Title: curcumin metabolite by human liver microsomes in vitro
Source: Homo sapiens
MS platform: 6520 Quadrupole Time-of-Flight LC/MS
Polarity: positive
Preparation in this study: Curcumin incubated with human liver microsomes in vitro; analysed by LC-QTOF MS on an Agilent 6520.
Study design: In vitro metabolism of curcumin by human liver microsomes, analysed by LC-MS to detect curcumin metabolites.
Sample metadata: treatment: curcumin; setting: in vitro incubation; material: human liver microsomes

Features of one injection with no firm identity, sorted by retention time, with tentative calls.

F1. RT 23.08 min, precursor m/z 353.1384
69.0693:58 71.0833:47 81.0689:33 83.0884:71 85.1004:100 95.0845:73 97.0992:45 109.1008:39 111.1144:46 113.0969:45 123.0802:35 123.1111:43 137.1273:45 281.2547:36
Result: Low-mass fragments fit 109.1008 C8H13+, 95.0845 C7H11+, 85.1004 C6H13+, 81.0689 C6H9+, 69.0693 C5H9+.

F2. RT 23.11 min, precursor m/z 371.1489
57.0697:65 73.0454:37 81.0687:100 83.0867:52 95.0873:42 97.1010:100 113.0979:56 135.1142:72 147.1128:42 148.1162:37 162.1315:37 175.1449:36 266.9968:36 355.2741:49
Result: Best ion formula, uncertain: C21H23O6+. A better scan would help confirm this. Much of the strong signal is not assigned to this ion.

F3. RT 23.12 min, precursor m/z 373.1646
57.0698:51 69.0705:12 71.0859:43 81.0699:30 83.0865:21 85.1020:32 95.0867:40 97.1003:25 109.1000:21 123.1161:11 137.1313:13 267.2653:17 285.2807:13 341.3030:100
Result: Low-mass fragments fit 137.1313 C10H17+, 123.1161 C9H15+, 109.1000 C8H13+, 97.1003 C7H13+, 81.0699 C6H9+, 71.0859 C5H11+, 69.0705 C5H9+, 57.0698 C4H9+.

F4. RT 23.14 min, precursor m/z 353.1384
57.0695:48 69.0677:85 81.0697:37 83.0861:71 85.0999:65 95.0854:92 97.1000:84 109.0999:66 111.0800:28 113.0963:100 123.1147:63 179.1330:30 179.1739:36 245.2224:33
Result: Best ion formula, uncertain: C21H21O5+.

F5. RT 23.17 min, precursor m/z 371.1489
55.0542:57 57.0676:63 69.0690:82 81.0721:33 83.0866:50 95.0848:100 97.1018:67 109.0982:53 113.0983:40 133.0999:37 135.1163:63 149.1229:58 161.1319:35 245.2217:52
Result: Best ion formula, uncertain: C21H23O6+. Much of the strong signal is not assigned to this ion.

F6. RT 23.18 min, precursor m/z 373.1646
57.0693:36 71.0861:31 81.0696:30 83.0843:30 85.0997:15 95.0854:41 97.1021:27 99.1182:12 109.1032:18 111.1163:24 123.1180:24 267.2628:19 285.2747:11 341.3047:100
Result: Low-mass fragments fit 111.1163 C8H15+, 95.0854 C7H11+, 81.0696 C6H9+, 71.0861 C5H11+, 57.0693 C4H9+.

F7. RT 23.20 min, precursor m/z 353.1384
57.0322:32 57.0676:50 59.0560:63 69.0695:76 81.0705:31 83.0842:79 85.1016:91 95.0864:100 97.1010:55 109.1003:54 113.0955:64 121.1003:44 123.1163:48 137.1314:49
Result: Best ion formula, uncertain: C21H21O5+. This ion alone may not settle the call.

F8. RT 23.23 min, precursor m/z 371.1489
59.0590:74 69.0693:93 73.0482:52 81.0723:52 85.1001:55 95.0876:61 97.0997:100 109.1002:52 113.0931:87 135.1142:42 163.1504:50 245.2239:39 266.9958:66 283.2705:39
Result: Best ion formula, uncertain: C21H23O6+. A better scan would help confirm this. Much of the strong signal is not assigned to this ion.

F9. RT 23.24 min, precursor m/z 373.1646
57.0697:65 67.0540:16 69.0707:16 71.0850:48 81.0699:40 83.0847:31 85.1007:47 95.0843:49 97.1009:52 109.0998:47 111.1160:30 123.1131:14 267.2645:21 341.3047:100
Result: Low-mass fragments fit 111.1160 C8H15+, 97.1009 C7H13+, 85.1007 C6H13+, 83.0847 C6H11+, 81.0699 C6H9+, 71.0850 C5H11+, 69.0707 C5H9+, 67.0540 C5H7+, 57.0697 C4H9+.

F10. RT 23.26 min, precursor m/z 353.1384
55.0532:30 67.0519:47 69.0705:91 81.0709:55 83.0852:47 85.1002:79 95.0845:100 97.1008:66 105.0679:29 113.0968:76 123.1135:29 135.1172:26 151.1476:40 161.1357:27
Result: Low-mass fragments fit 151.1476 C11H19+, 135.1172 C10H15+, 113.0968 C7H13O+, 97.1008 C7H13+, 95.0845 C7H11+, 85.1002 C6H13+, 83.0852 C6H11+, 69.0705 C5H9+, 55.0532 C4H7+.

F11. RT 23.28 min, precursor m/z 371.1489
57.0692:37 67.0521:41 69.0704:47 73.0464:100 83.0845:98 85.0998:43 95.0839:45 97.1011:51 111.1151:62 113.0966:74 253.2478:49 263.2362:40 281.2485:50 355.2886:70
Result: Best ion formula, uncertain: C21H23O6+. Much of the strong signal is not assigned to this ion.

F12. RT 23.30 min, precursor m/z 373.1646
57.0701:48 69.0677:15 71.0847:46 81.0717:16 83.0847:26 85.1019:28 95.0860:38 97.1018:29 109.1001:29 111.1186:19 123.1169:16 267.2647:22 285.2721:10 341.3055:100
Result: Best ion formula, uncertain: C19H26NaO6+. This spectrum alone may not be enough to confirm it.
Peaks:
- 57.0701 C4H9+
- 71.0847 C5H11+
- 83.0847 C6H11+
- 85.1019 C6H13+
- 95.0860 C7H11+
- 97.1018 C7H13+
- 109.1001 C8H13+
- 123.1169 C9H15+

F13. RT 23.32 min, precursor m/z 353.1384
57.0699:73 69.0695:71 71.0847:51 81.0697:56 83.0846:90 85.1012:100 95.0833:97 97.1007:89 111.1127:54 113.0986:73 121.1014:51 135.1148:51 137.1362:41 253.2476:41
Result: Low-mass fragments fit 121.1014 C9H13+, 97.1007 C7H13+, 85.1012 C6H13+, 83.0846 C6H11+, 81.0697 C6H9+, 71.0847 C5H11+, 69.0695 C5H9+, 57.0699 C4H9+.

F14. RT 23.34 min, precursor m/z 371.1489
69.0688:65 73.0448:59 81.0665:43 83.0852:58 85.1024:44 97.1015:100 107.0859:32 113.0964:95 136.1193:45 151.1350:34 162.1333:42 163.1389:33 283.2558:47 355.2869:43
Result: Best ion formula, uncertain: C21H23O6+. Much of the strong signal is not assigned to this ion.

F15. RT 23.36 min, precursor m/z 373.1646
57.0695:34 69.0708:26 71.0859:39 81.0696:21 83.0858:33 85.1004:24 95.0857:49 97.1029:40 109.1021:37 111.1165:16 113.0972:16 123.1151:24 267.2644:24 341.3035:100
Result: Low-mass fragments fit 111.1165 C8H15+, 95.0857 C7H11+, 85.1004 C6H13+, 83.0858 C6H11+, 81.0696 C6H9+, 71.0859 C5H11+, 57.0695 C4H9+.

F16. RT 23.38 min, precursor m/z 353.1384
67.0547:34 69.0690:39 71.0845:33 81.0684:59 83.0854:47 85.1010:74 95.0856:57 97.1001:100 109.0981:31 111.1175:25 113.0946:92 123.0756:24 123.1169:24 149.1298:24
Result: Low-mass fragments fit 123.1169 C9H15+, 111.1175 C8H15+, 97.1001 C7H13+, 95.0856 C7H11+, 85.1010 C6H13+, 83.0854 C6H11+, 71.0845 C5H11+, 69.0690 C5H9+, 67.0547 C5H7+.

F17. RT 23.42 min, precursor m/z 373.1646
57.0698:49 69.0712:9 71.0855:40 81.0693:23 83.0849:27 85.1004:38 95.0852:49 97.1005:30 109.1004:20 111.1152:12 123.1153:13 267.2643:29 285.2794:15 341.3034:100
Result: Low-mass fragments fit 109.1004 C8H13+, 97.1005 C7H13+, 95.0852 C7H11+, 85.1004 C6H13+, 83.0849 C6H11+, 81.0693 C6H9+, 71.0855 C5H11+, 57.0698 C4H9+.

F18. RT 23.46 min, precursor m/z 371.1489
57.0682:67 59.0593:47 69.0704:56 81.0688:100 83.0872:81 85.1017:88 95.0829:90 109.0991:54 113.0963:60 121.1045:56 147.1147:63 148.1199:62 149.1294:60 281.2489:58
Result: Best ion formula, uncertain: C21H23O6+. Much of the strong signal is not assigned to this ion.

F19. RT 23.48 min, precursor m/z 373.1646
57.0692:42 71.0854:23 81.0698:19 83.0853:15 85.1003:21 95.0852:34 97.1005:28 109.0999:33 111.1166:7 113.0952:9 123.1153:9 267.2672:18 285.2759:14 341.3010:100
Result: Low-mass fragments fit 111.1166 C8H15+, 97.1005 C7H13+, 95.0852 C7H11+, 85.1003 C6H13+, 83.0853 C6H11+, 81.0698 C6H9+, 71.0854 C5H11+, 57.0692 C4H9+.

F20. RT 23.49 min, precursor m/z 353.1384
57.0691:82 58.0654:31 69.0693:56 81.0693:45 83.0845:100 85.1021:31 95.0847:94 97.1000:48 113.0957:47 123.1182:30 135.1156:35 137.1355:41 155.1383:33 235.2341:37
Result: Best ion formula, uncertain: C21H21O5+.

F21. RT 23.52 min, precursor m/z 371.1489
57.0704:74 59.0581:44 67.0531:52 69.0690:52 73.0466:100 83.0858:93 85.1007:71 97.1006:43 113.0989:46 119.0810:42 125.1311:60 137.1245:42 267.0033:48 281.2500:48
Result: Low-mass fragments fit 119.0810 C4H11N2O2+, 97.1006 C7H13+, 85.1007 C6H13+, 83.0858 C6H11+, 69.0690 C5H9+, 57.0704 C4H9+.

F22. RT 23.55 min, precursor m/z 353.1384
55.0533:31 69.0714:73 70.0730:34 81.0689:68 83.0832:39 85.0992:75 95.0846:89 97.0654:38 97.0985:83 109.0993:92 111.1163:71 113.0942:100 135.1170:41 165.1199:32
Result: Low-mass fragments fit 135.1170 C10H15+, 111.1163 C8H15+, 97.0654 C6H9O+, 95.0846 C7H11+, 81.0689 C6H9+, 55.0533 C4H7+.

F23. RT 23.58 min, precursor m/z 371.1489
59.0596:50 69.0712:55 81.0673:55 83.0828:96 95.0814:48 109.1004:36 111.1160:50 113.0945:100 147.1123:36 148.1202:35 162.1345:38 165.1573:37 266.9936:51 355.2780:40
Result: Low-mass fragments fit 147.1123 C6H15N2O2+, 111.1160 C8H15+, 109.1004 C8H13+, 59.0596 C2H7N2+.

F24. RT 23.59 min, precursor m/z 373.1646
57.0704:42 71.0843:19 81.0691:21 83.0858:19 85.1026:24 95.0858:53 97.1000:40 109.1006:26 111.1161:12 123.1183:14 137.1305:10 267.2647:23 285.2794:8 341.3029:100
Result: Low-mass fragments fit 111.1161 C8H15+, 109.1006 C8H13+, 97.1000 C7H13+, 95.0858 C7H11+, 83.0858 C6H11+, 81.0691 C6H9+, 71.0843 C5H11+, 57.0704 C4H9+.

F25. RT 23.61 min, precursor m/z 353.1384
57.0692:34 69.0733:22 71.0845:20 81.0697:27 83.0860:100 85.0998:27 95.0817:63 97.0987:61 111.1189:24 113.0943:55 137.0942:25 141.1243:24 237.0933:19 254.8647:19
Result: Best ion formula, uncertain: C21H21O5+. Much of the strong signal is not assigned to this ion.

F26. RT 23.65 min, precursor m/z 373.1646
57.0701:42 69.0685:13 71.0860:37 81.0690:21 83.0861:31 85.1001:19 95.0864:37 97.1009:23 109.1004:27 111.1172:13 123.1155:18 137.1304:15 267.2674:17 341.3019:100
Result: Low-mass fragments fit 111.1172 C8H15+, 109.1004 C8H13+, 97.1009 C7H13+, 85.1001 C6H13+, 83.0861 C6H11+, 81.0690 C6H9+, 71.0860 C5H11+, 57.0701 C4H9+.

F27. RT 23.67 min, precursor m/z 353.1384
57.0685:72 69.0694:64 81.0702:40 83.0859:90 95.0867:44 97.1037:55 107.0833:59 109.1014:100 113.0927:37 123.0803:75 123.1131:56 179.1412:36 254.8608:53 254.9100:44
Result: Low-mass fragments fit 123.0803 C8H11O+, 109.1014 C8H13+, 83.0859 C6H11+, 81.0702 C6H9+, 69.0694 C5H9+.

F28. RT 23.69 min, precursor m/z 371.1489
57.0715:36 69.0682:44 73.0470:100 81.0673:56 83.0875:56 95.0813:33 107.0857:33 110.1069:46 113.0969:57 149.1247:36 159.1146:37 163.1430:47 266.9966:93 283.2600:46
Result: Low-mass fragments fit 163.1430 C7H19N2O2+, 107.0857 C8H11+.

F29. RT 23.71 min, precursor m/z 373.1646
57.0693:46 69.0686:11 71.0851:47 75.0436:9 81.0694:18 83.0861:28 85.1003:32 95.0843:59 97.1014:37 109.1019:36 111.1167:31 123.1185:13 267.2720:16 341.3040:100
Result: Low-mass fragments fit 111.1167 C8H15+, 97.1014 C7H13+, 85.1003 C6H13+, 83.0861 C6H11+, 81.0694 C6H9+, 75.0436 C3H7O2+, 71.0851 C5H11+, 57.0693 C4H9+.
